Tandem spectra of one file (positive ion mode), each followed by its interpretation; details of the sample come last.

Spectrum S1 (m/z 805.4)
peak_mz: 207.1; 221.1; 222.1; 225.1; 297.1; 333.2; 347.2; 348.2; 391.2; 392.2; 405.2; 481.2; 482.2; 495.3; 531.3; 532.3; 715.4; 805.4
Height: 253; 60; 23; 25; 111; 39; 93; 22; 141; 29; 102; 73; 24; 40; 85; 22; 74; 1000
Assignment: Ion C41H66NaO14+, likely [M+Na]+ of C41H66O14; structure open. (p = 0.74). Observed at 4.3 min.
Structure candidates for C41H66O14 [M+Na]+, most likely first: CCC1CC2CCC(O2)C(C)C(=O)OC(C)CC2CCC(O2)C(C)C(=O)OC(C)CC2CCC(O2)C(CO)C(=O)OC(C)CC2CCC(O2)C(CO)C(=O)O1 (in silico) 0.09; CCC1CC2CCC(O2)C(C)C(=O)OC(C)CC2CCC(O2)C(C)C(=O)OC(C)CC2CCC(O2)C(C)C(=O)OC(C)CC2OC(C(C)C(=O)O1)C(O)C2O (in silico) 0.03; none of these 0.88

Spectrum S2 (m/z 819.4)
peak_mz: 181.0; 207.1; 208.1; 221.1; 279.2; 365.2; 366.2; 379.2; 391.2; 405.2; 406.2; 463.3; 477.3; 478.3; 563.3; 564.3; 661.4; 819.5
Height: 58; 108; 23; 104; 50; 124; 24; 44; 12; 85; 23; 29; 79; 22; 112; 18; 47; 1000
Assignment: Best ion formula, uncertain: C42H68NaO14+. (p = 0.68). Observed at 4.4 min.

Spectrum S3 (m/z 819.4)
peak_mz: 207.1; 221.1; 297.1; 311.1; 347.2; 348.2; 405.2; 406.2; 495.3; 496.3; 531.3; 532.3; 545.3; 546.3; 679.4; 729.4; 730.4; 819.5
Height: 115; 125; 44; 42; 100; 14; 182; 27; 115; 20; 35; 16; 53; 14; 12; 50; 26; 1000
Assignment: Ion C42H68NaO14+, likely [M+Na]+ of C42H68O14; structure open. (p = 0.75). Observed at 4.4 min.

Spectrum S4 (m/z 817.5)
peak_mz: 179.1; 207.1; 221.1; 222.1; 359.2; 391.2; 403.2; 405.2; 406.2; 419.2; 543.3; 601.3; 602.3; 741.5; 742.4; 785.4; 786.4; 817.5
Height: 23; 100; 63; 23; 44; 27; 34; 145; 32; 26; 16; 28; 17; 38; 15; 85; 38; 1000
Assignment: Ion C43H70NaO13+, likely [M+Na]+ of C43H70O13; structure open. (p = 0.73). Observed at 5.2 min.
Structure candidates for C43H70O13 [M+Na]+, most likely first: CCC1CC2CCC(O2)C(C)C(=O)OC(CC)CC2CCC(O2)C(CO)C(=O)OC(CC)CC2CCC(O2)C(C)C(=O)OC(C)CC2CCC(O2)C(C)C(=O)O1 (in silico) 0.05; CCC1CC2CCC(O2)C(C)C(=O)OC(CC)C(O)C2CCC(O2)C(C)C(=O)OC(CC)CC2CCC(O2)C(C)C(=O)OC(C)CC2CCC(O2)C(C)C(=O)O1 (in silico) 0.05; CCC1CC2CCC(O2)C(C)C(=O)OC(C)CC2CCC(O2)C(CO)C(=O)OC(CC)CC2CCC(O2)C(C)C(=O)OC(CC)CC2CCC(O2)C(C)C(=O)O1 (in silico) 0.03; none of these 0.87

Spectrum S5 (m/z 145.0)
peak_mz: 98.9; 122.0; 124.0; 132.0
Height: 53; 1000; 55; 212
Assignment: Reads as chromium adduct ion (CrC2H7NO3+). This scan alone may not settle the call. (p = 0.73). Observed at 5.5 min.

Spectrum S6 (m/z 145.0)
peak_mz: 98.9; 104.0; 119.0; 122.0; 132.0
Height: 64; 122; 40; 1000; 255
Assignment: Reads as chromium adduct ion (CrC2H7NO3+). This scan alone may not settle the call. (p = 0.72). Observed at 5.5 min.

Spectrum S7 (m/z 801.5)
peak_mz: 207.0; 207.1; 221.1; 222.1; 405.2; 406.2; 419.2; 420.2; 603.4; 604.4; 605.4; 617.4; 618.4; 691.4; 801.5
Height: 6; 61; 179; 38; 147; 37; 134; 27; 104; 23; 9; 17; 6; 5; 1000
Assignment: [M+Na]+ of C43H70O12; probably Trinactin, CCC1CC2CCC(O2)C(C)C(=O)OC(CC)CC2CCC(O2)C(C)C(=O)OC(CC)CC2CCC(O2)C(C)C(=O)OC(C)CC2CCC(O2)C(C)C(=O)O1 or a near isomer. Likely class: Macrolides and analogues. (p = 0.89). Observed at 5.5 min.
Structure candidates for C43H70O12 [M+Na]+, most likely first: Trinactin, CCC1CC2CCC(O2)C(C)C(=O)OC(CC)CC2CCC(O2)C(C)C(=O)OC(CC)CC2CCC(O2)C(C)C(=O)OC(C)CC2CCC(O2)C(C)C(=O)O1 0.30; CCC1CC2CCC(O2)C(C)C(=O)OC(C)CC2CCC(O2)C(C)C(=O)OC(C(C)C)CC2CCC(O2)C(C)C(=O)OC(C)CC2CCC(O2)C(C)C(=O)O1 0.25; CCC1CC2CCC(O2)C(C)C(=O)OC(C)CC2CCC(O2)C(C)C(=O)OC(C)CC2CCC(O2)C(C)C(=O)OC(C(C)C)CC2CCC(O2)C(C)C(=O)O1 (in silico) 0.09; none of these 0.36

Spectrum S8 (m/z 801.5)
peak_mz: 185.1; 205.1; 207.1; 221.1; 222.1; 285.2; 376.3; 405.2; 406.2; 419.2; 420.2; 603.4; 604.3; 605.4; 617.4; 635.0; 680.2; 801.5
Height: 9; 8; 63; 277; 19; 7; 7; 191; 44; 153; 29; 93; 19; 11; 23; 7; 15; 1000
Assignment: [M+Na]+ of C43H70O12; probably Trinactin, CCC1CC2CCC(O2)C(C)C(=O)OC(CC)CC2CCC(O2)C(C)C(=O)OC(CC)CC2CCC(O2)C(C)C(=O)OC(C)CC2CCC(O2)C(C)C(=O)O1 or a near isomer. Likely class: Macrolides and analogues. (p = 0.89). Observed at 5.5 min.
Structure candidates for C43H70O12 [M+Na]+, most likely first: Trinactin, CCC1CC2CCC(O2)C(C)C(=O)OC(CC)CC2CCC(O2)C(C)C(=O)OC(CC)CC2CCC(O2)C(C)C(=O)OC(C)CC2CCC(O2)C(C)C(=O)O1 0.30; CCC1CC2CCC(O2)C(C)C(=O)OC(C)CC2CCC(O2)C(C)C(=O)OC(C(C)C)CC2CCC(O2)C(C)C(=O)OC(C)CC2CCC(O2)C(C)C(=O)O1 0.25; CCC1CC2CCC(O2)C(C)C(=O)OC(C)CC2CCC(O2)C(C)C(=O)OC(C)CC2CCC(O2)C(C)C(=O)OC(C(C)C)CC2CCC(O2)C(C)C(=O)O1 (in silico) 0.09; none of these 0.36

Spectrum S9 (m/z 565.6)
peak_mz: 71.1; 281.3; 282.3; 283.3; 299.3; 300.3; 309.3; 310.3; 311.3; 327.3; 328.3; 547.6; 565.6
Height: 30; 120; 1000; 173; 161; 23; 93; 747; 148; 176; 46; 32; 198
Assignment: [M+H]+ of C36H72N2O2; probably N-[2-(hexadecanoylamino)ethyl]octadecanamide, CCCCCCCCCCCCCCCCCC(=O)NCCNC(=O)CCCCCCCCCCCCCCC or a near isomer. Likely class: Fatty Acyls. (p = 0.73). Observed at 5.6 min.
Structure candidates for C36H72N2O2 [M+H]+, most likely first: N-[2-(hexadecanoylamino)ethyl]octadecanamide, CCCCCCCCCCCCCCCCCC(=O)NCCNC(=O)CCCCCCCCCCCCCCC 0.73; none of these 0.27

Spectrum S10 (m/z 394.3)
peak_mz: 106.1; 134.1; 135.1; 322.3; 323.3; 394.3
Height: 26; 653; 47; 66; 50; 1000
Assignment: Likely DODPA, CC(C)(C)CC(C)(C)c1ccc(Nc2ccc(C(C)(C)CC(C)(C)C)cc2)cc1 (C28H43N, [M+H]+). (p = 0.79). Observed at 5.7 min.
Structure candidates for C28H43N [M+H]+, most likely first: DODPA, CC(C)(C)CC(C)(C)c1ccc(Nc2ccc(C(C)(C)CC(C)(C)C)cc2)cc1 0.79; none of these 0.21

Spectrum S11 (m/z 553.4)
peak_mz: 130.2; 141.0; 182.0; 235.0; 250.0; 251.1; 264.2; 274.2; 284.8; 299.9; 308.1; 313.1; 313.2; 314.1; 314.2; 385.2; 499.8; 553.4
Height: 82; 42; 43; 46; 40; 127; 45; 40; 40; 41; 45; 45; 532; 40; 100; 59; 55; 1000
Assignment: [M+Na]+ of C33H54O5; a weak lead is vitamin e succinate, Cc1c(C)c2c(c(C)c1OC(=O)CCC(=O)O)CCC(C)(CCCC(C)CCCC(C)CCCC(C)C)O2 or something close to it. This scan alone may not settle the call. (p = 0.55). Observed at 5.8 min.
Structure candidates for C33H54O5 [M+Na]+, most likely first: vitamin e succinate, Cc1c(C)c2c(c(C)c1OC(=O)CCC(=O)O)CCC(C)(CCCC(C)CCCC(C)CCCC(C)C)O2 0.55; CC(=O)Oc1c(C)c(C)c2c(c1C)CC(OC(C)=O)C(C)(CCCC(C)CCCC(C)CCCC(C)C)O2 0.03; CC(=O)OCC(=O)Oc1c(C)c(C)c2c(c1C)CCC(C)(CCCC(C)CCCC(C)CCCC(C)C)O2 0.03; none of these 0.39

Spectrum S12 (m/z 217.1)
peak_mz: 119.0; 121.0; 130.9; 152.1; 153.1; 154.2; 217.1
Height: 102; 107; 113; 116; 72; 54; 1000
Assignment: Reads as inorganic or metal-containing ion. This scan alone may not settle the call. (p = 0.74). Observed at 6.1 min.

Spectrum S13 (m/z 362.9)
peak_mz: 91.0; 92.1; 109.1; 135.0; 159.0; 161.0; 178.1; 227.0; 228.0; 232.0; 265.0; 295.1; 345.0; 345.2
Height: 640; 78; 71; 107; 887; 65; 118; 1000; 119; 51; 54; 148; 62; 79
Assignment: Reads as inorganic or metal-containing ion. (p = 0.80). Observed at 7.0 min.

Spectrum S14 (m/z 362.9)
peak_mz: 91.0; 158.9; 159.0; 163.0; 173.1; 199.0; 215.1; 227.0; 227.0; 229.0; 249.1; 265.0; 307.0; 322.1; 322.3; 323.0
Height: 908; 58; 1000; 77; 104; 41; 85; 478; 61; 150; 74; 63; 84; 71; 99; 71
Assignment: Reads as salt cluster ion (C2H9O10SNa6+). (p = 0.97). Observed at 7.0 min.

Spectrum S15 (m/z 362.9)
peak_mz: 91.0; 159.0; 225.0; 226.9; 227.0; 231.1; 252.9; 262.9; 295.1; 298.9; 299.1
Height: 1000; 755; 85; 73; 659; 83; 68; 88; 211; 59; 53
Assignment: Reads as inorganic or metal-containing ion. (p = 0.80). Observed at 7.1 min.

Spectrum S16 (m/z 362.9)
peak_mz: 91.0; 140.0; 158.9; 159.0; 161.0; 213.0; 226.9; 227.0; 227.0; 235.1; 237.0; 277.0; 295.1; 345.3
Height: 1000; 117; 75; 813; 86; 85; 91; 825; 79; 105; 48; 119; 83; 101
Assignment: Reads as inorganic or metal-containing ion. (p = 0.80). Observed at 7.1 min.

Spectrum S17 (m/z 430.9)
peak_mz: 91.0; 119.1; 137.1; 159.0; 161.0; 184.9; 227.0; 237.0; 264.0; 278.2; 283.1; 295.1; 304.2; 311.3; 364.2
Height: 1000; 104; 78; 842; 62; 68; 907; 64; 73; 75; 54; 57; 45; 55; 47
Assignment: Reads as inorganic or metal-containing ion. (p = 0.80). Observed at 7.1 min.

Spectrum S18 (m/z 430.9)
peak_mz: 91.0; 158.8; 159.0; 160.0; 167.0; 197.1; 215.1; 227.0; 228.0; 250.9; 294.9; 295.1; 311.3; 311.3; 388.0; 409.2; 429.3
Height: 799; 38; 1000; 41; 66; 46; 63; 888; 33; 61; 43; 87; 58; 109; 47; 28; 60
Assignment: Reads as inorganic or metal-containing ion. (p = 0.80). Observed at 7.1 min.

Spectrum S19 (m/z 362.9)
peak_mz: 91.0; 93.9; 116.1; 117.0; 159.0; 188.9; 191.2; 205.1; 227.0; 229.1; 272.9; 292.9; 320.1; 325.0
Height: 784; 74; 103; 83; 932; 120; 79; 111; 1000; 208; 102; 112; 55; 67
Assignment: Reads as inorganic or metal-containing ion. (p = 0.80). Observed at 7.2 min.

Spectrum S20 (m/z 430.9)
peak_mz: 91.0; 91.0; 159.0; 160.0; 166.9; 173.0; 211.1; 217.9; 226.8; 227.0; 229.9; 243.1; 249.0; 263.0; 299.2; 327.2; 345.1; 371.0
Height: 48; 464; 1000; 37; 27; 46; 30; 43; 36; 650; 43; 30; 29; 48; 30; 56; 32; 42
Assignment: Reads as inorganic or metal-containing ion. (p = 0.80). Observed at 7.3 min.

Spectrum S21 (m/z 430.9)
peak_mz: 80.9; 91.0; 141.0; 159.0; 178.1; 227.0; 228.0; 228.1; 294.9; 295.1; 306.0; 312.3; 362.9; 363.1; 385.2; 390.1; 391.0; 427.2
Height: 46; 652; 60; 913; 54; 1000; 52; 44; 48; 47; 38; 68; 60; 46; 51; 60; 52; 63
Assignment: Reads as inorganic or metal-containing ion. (p = 0.80). Observed at 7.4 min.

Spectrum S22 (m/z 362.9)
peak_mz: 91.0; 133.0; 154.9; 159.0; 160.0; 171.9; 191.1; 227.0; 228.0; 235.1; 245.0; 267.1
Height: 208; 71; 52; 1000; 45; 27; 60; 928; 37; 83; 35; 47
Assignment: Reads as inorganic or metal-containing ion. (p = 0.80). Observed at 7.4 min.

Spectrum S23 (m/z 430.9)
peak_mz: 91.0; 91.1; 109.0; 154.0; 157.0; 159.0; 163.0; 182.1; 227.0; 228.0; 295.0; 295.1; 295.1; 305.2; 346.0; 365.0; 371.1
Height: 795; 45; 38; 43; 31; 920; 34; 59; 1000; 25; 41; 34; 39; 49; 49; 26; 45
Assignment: Reads as inorganic or metal-containing ion. (p = 0.80). Observed at 7.4 min.

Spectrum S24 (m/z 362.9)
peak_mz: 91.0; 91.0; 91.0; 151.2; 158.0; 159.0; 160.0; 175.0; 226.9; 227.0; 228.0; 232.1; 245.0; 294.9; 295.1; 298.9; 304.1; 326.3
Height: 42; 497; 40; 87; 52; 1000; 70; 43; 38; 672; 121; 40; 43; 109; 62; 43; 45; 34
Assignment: Reads as inorganic or metal-containing ion. (p = 0.80). Observed at 7.4 min.

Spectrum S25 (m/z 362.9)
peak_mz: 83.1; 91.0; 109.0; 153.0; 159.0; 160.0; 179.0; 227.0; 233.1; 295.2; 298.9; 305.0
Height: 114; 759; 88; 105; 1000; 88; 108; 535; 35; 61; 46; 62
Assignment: Reads as inorganic or metal-containing ion. (p = 0.80). Observed at 7.4 min.

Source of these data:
MS platform: Maxis II HD Bruker q-TOF
Run details: run type: standard
Dataset: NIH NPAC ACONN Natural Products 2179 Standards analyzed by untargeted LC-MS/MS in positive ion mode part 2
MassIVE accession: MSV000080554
